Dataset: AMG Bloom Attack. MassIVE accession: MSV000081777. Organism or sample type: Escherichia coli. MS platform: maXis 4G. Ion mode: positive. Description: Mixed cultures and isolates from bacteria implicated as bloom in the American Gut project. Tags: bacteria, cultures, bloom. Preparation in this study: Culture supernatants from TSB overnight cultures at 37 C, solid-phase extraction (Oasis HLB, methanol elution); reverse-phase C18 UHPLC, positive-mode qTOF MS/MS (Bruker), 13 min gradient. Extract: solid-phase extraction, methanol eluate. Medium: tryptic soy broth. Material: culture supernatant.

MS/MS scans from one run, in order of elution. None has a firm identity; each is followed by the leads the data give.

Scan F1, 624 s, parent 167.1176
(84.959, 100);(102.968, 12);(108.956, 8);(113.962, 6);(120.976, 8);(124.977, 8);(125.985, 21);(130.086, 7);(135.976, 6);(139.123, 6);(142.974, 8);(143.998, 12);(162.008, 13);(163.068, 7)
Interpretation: Ion formula probably C9H15N2O+. A better scan would help confirm this. Some main peaks are unassigned, so the spectrum may be mixed.

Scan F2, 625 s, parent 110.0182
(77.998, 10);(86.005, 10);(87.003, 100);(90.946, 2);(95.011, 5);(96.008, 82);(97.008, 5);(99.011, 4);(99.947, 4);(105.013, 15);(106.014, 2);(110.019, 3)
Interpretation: Likely magnesium adduct ion: MgC2H7O2Na+.

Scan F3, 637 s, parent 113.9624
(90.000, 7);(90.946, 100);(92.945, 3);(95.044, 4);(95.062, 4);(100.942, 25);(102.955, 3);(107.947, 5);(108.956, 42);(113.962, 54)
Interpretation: Likely iron adduct ion: FeC2H4NO+. A better scan would help confirm this.

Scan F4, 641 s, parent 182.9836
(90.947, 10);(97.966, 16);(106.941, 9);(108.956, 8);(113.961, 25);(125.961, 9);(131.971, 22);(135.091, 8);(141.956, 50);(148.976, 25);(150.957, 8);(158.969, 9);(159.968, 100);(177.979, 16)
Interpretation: Likely inorganic or metal-containing ion.

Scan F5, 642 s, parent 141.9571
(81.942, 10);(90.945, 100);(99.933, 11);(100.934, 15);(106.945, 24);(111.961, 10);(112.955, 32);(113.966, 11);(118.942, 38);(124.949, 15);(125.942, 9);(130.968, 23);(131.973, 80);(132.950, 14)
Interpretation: Likely inorganic or metal-containing ion. A better scan would help confirm this.

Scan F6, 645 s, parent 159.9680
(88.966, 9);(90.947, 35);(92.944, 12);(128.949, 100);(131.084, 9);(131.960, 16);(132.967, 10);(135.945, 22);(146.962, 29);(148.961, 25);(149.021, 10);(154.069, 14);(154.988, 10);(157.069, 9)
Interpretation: Likely inorganic or metal-containing ion. A better scan would help confirm this.

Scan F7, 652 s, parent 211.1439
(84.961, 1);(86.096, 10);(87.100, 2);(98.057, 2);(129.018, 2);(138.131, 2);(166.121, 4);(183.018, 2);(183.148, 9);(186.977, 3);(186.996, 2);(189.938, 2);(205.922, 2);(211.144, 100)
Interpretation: Ion formula C11H19N2O2+; adduct and structure open.

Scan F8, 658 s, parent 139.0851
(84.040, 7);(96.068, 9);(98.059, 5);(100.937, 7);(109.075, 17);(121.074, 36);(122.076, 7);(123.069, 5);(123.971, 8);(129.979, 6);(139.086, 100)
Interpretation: Likely formula C7H10N2O ([M+H]+, ion C7H11N2O+). A better scan would help confirm this.
Peaks: m/z 98.059 C5H8NO+; m/z 109.075 C6H9N2+; m/z 121.074 C7H9N2+; m/z 139.086 C7H11N2O+ (precursor)
Ranked candidates for C7H10N2O [M+H]+: 3-(2-methyl-1H-imidazol-5-yl)prop-2-en-1-ol, Cc1ncc(C=CCO)[nH]1 (0.07); 3-(5-methyl-1H-imidazol-4-yl)prop-2-en-1-ol, Cc1[nH]cnc1C=CCO (0.06); none of these (0.87)

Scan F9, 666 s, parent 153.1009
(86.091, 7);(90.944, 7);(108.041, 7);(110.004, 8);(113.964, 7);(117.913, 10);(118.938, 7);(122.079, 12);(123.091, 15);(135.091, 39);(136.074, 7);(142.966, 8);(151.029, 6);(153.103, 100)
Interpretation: Ion formula C8H13N2O+; adduct and structure open. A better scan would help confirm this.

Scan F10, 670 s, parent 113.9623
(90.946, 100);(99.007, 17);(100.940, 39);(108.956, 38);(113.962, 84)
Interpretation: Likely iron adduct ion: FeC2H4NO+. A better scan would help confirm this.

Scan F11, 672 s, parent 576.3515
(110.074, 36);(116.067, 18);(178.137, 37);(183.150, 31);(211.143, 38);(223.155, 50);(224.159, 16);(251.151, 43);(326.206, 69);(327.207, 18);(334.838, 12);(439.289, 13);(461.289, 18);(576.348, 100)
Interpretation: Ion formula probably C28H46N7O6+. A better scan would help confirm this.
Peaks: m/z 211.143 C11H19N2O2+; m/z 576.348 C28H46N7O6+ (precursor)
Ranked candidates for C28H45N7O6 [M+H]+: CC(C)CC(NC(=O)C1CCCN1C(=O)C(CC(C)C)NC(=O)C(N)Cc1cnc[nH]1)C(=O)N1CCCC1C(=O)O (0.12); CC(C)CC(N)C(=O)NC(Cc1cnc[nH]1)C(=O)N1CCCC1C(=O)NC(CC(C)C)C(=O)N1CCCC1C(=O)O (in silico) (0.08); CCC(C)C(NC(=O)C1CCCN1C(=O)C(NC(=O)C(N)Cc1cnc[nH]1)C(C)CC)C(=O)N1CCCC1C(=O)O (in silico) (0.03); none of these (0.77)

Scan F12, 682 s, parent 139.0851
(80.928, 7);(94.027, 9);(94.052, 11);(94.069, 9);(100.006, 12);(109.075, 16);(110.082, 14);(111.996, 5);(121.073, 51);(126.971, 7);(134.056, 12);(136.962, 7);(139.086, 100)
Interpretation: Ion formula C7H11N2O+; adduct and structure open. A better scan would help confirm this.

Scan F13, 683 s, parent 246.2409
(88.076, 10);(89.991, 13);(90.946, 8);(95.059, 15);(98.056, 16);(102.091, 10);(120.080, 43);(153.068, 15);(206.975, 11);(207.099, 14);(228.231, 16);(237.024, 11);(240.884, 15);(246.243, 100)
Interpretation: Ion formula C14H32NO2+; adduct and structure open. A better scan would help confirm this.

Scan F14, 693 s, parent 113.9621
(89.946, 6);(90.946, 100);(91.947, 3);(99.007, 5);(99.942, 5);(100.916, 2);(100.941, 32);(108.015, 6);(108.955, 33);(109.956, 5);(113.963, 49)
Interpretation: Likely inorganic or metal-containing ion. A better scan would help confirm this.

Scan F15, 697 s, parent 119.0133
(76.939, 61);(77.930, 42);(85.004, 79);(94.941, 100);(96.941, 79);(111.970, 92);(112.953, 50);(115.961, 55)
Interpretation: Likely inorganic or metal-containing ion. A better scan would help confirm this.
